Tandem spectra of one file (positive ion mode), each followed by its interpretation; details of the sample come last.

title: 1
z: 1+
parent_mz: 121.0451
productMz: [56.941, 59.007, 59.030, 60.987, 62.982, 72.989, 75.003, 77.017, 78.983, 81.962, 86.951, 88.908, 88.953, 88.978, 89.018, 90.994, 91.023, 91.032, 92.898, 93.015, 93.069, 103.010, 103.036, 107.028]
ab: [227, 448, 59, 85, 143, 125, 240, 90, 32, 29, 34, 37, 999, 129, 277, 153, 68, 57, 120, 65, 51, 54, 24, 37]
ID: Losses from the precursor: CH4O to 89.018, C2H6O to 75.003. Retention 18.2 min.

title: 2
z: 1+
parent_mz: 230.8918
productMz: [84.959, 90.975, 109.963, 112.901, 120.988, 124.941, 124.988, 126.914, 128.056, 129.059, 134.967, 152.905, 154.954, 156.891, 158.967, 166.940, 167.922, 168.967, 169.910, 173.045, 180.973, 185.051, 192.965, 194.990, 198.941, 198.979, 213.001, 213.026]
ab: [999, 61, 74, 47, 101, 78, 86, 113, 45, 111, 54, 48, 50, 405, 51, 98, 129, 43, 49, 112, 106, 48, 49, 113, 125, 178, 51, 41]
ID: Reads as inorganic or metal-containing ion. Retention 18.2 min.

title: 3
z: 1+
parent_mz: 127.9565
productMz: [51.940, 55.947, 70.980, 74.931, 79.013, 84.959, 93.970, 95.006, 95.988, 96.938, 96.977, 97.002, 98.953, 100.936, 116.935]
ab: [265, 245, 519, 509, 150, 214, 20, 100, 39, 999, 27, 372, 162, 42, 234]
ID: Reads as inorganic or metal-containing ion. Retention 18.2 min.

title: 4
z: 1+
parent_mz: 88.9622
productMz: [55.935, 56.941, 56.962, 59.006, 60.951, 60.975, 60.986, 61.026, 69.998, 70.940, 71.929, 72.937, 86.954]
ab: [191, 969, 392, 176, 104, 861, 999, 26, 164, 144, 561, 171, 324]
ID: Reads as inorganic or metal-containing ion. Retention 18.3 min.

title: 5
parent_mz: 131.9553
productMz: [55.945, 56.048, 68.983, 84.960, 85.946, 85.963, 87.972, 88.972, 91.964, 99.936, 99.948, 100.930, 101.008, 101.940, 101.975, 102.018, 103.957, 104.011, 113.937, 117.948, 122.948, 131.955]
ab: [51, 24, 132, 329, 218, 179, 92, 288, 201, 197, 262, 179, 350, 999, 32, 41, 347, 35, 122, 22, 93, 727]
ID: Reads as inorganic or metal-containing ion. Retention 18.3 min.

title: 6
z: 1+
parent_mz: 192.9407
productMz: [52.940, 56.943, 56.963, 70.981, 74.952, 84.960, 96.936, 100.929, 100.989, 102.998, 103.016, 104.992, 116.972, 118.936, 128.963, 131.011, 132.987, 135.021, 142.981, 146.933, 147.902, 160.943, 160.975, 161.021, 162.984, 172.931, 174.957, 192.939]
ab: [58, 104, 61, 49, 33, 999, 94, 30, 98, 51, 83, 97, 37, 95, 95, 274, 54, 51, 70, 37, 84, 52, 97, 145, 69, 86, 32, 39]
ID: Reads as inorganic or metal-containing ion. Retention 18.3 min.

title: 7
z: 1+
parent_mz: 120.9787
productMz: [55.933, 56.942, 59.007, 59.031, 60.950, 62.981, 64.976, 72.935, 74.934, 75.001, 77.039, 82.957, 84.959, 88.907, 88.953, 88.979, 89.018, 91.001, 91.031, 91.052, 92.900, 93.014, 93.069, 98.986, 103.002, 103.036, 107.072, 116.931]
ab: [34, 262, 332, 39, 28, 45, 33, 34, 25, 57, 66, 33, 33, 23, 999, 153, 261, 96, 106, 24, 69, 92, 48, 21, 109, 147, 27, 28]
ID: Losses from the precursor: CH4O to 88.953. Retention 18.4 min.

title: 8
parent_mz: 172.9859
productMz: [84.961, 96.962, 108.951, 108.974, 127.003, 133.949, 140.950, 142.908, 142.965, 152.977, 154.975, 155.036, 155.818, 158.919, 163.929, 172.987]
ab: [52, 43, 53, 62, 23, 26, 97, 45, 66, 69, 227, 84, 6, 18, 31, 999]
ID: Reads as inorganic or metal-containing ion. Retention 18.4 min.

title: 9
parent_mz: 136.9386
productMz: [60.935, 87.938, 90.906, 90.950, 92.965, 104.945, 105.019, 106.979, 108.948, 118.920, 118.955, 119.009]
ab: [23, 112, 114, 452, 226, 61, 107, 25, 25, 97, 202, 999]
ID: Reads as inorganic or metal-containing ion. Retention 18.4 min.

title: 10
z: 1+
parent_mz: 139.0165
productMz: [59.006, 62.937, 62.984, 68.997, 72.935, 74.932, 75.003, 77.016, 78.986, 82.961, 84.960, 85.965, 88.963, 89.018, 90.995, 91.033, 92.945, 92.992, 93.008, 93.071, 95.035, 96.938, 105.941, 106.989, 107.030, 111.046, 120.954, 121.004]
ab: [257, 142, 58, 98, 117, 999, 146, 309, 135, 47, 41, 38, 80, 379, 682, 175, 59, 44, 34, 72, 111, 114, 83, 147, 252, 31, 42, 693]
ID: Best ion formula, uncertain: C3H8O4P+. Some main peaks are unassigned, so the spectrum may be mixed. Retention 18.4 min.

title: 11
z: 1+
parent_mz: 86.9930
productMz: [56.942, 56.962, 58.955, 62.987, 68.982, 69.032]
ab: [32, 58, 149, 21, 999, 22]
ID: Reads as inorganic or metal-containing ion. Retention 19.0 min.

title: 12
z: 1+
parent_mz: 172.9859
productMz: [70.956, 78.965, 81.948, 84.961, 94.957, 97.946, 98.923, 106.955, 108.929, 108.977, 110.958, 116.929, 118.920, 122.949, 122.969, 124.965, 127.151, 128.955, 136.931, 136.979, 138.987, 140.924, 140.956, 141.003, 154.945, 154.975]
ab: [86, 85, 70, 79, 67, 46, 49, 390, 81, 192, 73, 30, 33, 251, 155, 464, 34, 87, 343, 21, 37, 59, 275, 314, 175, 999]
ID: Reads as inorganic or metal-containing ion. Retention 19.1 min.

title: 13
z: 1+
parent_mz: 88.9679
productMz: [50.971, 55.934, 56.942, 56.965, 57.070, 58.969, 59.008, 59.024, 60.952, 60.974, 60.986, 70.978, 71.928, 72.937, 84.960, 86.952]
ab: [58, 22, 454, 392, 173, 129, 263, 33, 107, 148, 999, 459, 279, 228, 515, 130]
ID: Reads as inorganic or metal-containing ion. Retention 19.1 min.

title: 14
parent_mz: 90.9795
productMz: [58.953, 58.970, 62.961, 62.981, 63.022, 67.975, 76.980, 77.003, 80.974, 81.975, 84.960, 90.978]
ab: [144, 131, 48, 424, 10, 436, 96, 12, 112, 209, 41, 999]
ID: Reads as inorganic or metal-containing ion. Retention 19.2 min.

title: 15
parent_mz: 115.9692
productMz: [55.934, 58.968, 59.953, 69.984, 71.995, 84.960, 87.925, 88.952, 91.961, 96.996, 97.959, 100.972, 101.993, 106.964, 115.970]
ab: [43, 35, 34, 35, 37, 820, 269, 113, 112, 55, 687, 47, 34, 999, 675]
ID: Reads as inorganic or metal-containing ion. Retention 19.2 min.

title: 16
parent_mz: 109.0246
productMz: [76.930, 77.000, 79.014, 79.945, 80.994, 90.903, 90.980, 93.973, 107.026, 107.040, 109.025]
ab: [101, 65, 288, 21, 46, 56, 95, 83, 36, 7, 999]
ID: Losses from the precursor: C2H4 to 80.994, CH2O to 79.014. Retention 19.2 min.

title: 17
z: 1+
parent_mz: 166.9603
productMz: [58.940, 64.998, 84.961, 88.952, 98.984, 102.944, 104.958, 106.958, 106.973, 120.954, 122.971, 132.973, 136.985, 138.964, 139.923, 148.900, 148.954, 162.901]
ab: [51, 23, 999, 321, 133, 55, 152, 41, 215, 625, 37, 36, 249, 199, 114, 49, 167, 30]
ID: Reads as inorganic or metal-containing ion. Retention 19.3 min.

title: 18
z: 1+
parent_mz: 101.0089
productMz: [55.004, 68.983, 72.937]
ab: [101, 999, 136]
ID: Reads as inorganic or metal-containing ion. Retention 19.6 min.

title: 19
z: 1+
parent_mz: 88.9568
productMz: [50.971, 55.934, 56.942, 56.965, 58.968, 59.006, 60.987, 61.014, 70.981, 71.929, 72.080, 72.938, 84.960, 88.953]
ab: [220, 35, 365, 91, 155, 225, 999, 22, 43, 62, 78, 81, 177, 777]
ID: Reads as inorganic or metal-containing ion. Retention 19.6 min.

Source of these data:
Organism or sample type: Mus musculus
MS platform: 6545 Q-TOF LC/MS
Latitude and longitude as deposited: 40.00 N, 83.02 W
Extract: chloroform-methanol-water (1:3:1)
Material: bronchoalveolar lavage fluid
Treatment: ARDS, LPS
Health: ARDS
Study: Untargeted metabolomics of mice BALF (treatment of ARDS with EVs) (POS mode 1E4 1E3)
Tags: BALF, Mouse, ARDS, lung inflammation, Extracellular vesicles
